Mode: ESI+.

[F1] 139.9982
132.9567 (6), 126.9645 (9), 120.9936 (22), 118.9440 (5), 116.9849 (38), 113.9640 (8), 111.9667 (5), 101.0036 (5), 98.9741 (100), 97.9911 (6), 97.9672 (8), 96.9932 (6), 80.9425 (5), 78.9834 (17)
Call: Likely inorganic or metal-containing ion. tR 15.0 min.

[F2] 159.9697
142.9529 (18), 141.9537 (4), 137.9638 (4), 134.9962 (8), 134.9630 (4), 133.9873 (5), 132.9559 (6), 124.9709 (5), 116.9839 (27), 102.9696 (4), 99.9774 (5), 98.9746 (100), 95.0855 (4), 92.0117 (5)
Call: Likely inorganic or metal-containing ion. tR 15.0 min.

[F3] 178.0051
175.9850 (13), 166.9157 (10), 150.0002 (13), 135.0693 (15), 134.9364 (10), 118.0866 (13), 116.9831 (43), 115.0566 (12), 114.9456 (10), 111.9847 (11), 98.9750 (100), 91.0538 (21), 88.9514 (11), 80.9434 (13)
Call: No annotation. tR 15.0 min.

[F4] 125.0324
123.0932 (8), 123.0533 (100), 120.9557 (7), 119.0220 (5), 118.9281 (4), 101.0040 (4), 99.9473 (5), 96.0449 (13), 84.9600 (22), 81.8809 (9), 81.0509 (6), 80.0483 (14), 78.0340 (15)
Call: Not annotated. tR 15.0 min.

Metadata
Organism: Mus musculus
Mass spectrometer: maXis
Title: CalTech murine model autism study
Tags: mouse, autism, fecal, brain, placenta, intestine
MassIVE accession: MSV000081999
